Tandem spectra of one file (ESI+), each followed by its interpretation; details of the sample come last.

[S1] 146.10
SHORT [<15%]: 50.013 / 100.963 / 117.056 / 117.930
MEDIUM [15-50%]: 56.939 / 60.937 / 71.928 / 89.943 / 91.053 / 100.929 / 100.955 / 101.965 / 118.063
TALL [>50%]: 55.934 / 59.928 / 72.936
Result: Reads as inorganic or metal-containing ion. It comes off at 423 s.

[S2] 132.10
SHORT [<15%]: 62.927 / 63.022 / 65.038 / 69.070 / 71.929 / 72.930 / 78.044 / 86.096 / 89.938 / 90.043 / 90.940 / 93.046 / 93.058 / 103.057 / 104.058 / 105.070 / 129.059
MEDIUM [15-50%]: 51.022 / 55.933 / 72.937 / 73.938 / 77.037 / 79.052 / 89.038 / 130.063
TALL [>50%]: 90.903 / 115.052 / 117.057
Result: Small ions: 86.096 C5H12N+. No formula scored well. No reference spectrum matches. The spectrum may be mixed. It comes off at 423 s.

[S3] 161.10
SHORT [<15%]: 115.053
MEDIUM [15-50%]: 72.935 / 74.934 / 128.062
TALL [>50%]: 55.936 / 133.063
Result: Reads as inorganic or metal-containing ion. A better scan would help confirm this. It comes off at 424 s.

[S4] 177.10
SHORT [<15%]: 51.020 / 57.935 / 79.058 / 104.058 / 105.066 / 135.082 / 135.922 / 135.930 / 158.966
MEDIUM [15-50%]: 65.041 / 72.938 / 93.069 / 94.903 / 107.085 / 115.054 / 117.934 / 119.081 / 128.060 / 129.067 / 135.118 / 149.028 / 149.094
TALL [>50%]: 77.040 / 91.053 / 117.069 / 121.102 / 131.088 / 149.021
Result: Small ions: 119.081 C4H11N2O2+, 105.066 C3H9N2O2+. No formula scored well. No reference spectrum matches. It comes off at 424 s.

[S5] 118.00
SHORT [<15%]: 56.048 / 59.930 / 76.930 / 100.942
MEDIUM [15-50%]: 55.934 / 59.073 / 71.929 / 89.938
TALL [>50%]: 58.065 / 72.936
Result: Reads as inorganic or metal-containing ion. It comes off at 424 s.

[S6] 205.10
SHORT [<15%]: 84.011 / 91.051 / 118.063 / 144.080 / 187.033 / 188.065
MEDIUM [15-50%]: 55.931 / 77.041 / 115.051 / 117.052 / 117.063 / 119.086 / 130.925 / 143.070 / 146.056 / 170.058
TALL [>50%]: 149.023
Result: Small ions: 115.051 C4H7N2O2+. No formula scored well. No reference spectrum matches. The spectrum may be mixed. It comes off at 424 s.

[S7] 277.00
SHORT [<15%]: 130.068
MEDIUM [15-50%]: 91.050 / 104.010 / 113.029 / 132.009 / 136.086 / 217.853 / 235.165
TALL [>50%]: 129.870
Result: Reads as inorganic or metal-containing ion. A better scan would help confirm this. It comes off at 424 s.

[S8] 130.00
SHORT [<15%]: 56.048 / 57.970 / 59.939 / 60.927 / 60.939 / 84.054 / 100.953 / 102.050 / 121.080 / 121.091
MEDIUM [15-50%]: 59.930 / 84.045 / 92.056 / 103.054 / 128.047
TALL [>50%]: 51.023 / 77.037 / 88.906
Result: Reads as inorganic or metal-containing ion. A better scan would help confirm this. It comes off at 424 s.

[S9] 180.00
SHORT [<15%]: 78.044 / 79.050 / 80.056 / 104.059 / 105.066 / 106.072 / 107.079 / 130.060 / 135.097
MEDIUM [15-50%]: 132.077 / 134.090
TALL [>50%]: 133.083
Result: Reads as inorganic or metal-containing ion. A better scan would help confirm this. It comes off at 424 s.

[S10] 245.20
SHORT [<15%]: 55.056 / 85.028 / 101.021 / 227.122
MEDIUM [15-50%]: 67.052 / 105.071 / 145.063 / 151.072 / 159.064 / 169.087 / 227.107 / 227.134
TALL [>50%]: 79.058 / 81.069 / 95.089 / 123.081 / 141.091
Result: Reads as inorganic or metal-containing ion. A better scan would help confirm this. It comes off at 424 s.

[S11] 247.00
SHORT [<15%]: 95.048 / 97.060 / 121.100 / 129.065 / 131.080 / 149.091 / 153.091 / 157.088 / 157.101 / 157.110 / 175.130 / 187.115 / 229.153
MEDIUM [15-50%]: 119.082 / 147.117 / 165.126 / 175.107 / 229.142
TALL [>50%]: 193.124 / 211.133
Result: Reads as inorganic or metal-containing ion. A better scan would help confirm this. It comes off at 425 s.

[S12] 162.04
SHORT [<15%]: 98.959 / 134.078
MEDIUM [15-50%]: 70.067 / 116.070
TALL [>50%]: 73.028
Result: Small ions: 73.028 C3H5O2+. No formula scored well. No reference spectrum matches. It comes off at 425 s.

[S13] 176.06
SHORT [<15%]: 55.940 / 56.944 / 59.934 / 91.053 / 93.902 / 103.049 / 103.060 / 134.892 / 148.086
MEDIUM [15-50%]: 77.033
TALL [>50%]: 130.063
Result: Reads as inorganic or metal-containing ion. A better scan would help confirm this. It comes off at 425 s.

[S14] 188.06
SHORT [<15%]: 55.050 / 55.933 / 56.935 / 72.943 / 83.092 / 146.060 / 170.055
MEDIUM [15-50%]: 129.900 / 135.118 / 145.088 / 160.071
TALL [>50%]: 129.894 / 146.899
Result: Reads as inorganic or metal-containing ion. It comes off at 425 s.

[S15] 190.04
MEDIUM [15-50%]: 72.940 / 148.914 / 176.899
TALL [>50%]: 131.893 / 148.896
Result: Reads as inorganic or metal-containing ion. A better scan would help confirm this. It comes off at 425 s.

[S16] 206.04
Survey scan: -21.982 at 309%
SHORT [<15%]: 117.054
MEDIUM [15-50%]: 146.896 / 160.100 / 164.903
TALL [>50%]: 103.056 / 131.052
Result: Reads as inorganic or metal-containing ion. A better scan would help confirm this. It comes off at 425 s.

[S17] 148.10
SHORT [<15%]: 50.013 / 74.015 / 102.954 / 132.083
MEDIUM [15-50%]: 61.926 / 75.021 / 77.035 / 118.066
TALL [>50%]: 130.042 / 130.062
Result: Reads as inorganic or metal-containing ion. A better scan would help confirm this. It comes off at 426 s.

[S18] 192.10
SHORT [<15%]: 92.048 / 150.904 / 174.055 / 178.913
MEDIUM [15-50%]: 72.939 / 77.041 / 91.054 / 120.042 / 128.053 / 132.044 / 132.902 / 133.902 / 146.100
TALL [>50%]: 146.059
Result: Reads as inorganic or metal-containing ion. A better scan would help confirm this. It comes off at 426 s.

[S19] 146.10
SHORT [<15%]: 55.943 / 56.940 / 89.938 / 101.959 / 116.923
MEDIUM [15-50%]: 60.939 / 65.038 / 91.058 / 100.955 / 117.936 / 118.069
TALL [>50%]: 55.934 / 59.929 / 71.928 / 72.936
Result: Reads as inorganic or metal-containing ion. It comes off at 426 s.

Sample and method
Sample origin: Mus musculus
Acquired on: ABI Sciex 5600 TripleTOF
Run details: material: serum; genotype: wild type; treatment: none (chow diet); chromatography: Reversed phase; ACQUITY UPLC BEH C18 (100 x 2.1mm,1.7um)
Dataset: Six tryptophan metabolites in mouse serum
